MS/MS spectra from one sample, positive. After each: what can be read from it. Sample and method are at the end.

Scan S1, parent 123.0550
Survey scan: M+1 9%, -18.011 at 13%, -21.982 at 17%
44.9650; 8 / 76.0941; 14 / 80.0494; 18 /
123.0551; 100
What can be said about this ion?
Ion C6H7N2O+, likely [M+H]+ of C6H6N2O; structure open. RT 580 s. CE 50.

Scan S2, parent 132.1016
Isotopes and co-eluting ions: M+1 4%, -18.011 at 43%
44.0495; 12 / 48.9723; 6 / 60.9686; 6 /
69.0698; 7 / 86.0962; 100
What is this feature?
Ion C6H14NO2+, likely [M+H]+ of C6H13NO2; structure open. Class: Carboxylic acids and derivatives. Confidence 0.74. RT 581 s. CE 50.
Peaks:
44.0495 C2H6N+
69.0698 C5H9+
86.0962 C5H12N+
Structure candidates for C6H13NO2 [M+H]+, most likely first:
Leucine, CC(C)CC(N)C(=O)O (0.26)
none of these (0.74)

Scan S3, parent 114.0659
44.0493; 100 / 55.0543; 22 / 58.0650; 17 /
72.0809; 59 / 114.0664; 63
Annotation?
Ion C4H8N3O+, likely [M+H]+ of C4H7N3O; structure open. Confidence 0.88. The spectrum may be mixed. RT 581 s. CE 50.
Peaks:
44.0493 C2H6N+
58.0650 C3H8N+
114.0664 C4H8N3O+ precursor

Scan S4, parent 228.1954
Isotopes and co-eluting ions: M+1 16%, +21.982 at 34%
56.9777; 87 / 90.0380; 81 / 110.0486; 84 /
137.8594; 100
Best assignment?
Tentative composition C13H26NO2+. Much of the strong signal is not assigned to this ion. RT 581 s. CE 50.

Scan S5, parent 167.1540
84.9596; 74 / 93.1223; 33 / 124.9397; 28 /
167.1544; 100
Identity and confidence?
Composition C10H19N2+; not identified further. This ion alone may not settle the call. Much of the strong signal is not assigned to this ion. The spectrum may be mixed. RT 582 s. CE 50.

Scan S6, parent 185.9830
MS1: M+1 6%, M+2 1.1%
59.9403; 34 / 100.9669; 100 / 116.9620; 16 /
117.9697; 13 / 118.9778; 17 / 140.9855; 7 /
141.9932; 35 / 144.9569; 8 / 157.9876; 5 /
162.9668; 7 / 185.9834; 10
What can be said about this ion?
Likely inorganic or metal-containing ion. Confidence 0.80. RT 583 s. CE 50.

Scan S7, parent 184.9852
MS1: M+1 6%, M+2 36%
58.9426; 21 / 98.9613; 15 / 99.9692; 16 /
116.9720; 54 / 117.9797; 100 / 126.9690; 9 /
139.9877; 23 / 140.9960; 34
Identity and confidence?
Likely inorganic or metal-containing ion. Confidence 0.80. RT 583 s. CE 50.

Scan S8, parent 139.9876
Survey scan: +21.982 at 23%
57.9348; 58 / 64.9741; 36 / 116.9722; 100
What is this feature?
Likely inorganic or metal-containing ion. This scan alone may not settle the call. Confidence 0.78. RT 583 s. CE 50.

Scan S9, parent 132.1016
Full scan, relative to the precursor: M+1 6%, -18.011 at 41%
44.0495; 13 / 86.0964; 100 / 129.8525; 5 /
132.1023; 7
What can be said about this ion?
Ion C6H14NO2+, likely [M+H]+ of C6H13NO2; structure open. Class: Carboxylic acids and derivatives. Confidence 0.75. RT 585 s. CE 50.
Peaks:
44.0495 C2H6N+
86.0964 C5H12N+
132.1023 C6H14NO2+ precursor
Structure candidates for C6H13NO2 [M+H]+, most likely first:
Isoleucine, CCC(C)C(N)C(=O)O (0.23)
Leucine, CC(C)CC(N)C(=O)O (0.04)
none of these (0.73)

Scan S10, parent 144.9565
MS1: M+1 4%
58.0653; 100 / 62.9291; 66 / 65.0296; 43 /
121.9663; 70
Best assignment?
Likely inorganic or metal-containing ion. This scan alone may not settle the call. Confidence 0.78. RT 585 s. CE 50.

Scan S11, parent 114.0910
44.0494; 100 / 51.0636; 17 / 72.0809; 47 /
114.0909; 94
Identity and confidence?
Ion C6H12NO+, likely [M+H]+ of C6H11NO; structure open. Confidence 0.71. The spectrum may be mixed. RT 585 s. CE 50.
Peaks:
44.0494 C2H6N+
72.0809 C4H10N+
114.0909 C6H12NO+ precursor
Structure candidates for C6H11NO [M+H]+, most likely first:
1-(2,3-dimethylaziridin-1-yl)ethanone, CC(=O)N1C(C)C1C (0.09)
1-(2,2-dimethylaziridin-1-yl)ethanone, CC(=O)N1CC1(C)C (0.05)
N-acetylpyrrolidine, CC(=O)N1CCCC1 (0.04)
none of these (0.82)

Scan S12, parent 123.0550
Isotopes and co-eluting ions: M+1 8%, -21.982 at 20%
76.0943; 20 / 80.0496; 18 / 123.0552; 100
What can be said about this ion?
Composition C6H7N2O+; not identified further. This scan alone may not settle the call. RT 586 s. CE 50.

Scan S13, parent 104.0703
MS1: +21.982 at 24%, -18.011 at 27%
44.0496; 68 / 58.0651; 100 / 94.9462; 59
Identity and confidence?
Ion C4H10NO2+, likely [M+H]+ of C4H9NO2; structure open. Confidence 0.73. RT 586 s. CE 50.
Peaks:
44.0496 C2H6N+
58.0651 C3H8N+
Structure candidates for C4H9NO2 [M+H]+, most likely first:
Dimethylglycine, CN(C)CC(=O)O (0.26)
N-Ethylglycine, CCNCC(=O)O (0.05)
none of these (0.69)

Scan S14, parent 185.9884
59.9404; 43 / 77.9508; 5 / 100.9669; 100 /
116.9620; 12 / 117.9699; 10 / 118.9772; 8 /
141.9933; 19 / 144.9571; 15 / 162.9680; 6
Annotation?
Likely inorganic or metal-containing ion. Confidence 0.80. The spectrum may be mixed. RT 586 s. CE 50.

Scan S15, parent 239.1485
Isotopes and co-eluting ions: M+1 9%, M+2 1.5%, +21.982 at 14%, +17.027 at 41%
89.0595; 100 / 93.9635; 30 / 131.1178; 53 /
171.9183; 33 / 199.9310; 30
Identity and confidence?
Tentative composition C10H23O6+. RT 586 s. CE 50.

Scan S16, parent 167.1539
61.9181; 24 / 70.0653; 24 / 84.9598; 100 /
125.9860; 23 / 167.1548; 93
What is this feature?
Tentative composition C10H19N2+. This scan alone may not settle the call. Much of the strong signal is not assigned to this ion. The spectrum may be mixed. RT 587 s. CE 50.

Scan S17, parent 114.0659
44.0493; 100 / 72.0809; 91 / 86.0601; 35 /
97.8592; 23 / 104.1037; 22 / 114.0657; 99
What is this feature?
No confident formula. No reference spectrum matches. The spectrum may be mixed. RT 587 s. CE 50.

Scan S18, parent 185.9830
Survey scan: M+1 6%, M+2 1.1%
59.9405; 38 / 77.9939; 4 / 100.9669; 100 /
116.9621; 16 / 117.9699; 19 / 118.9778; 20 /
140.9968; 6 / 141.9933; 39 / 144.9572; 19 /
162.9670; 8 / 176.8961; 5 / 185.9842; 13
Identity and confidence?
Likely inorganic or metal-containing ion. Confidence 0.80. RT 587 s. CE 50.

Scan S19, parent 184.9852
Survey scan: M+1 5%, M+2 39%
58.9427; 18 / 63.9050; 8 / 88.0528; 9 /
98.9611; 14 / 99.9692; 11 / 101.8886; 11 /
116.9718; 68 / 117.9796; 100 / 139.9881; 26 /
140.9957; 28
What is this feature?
Likely inorganic or metal-containing ion. Confidence 0.80. RT 587 s. CE 50.

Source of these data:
Mass spectrometer: Thermo Orbitrap Exploris 240
This injection: run type: blank
Study: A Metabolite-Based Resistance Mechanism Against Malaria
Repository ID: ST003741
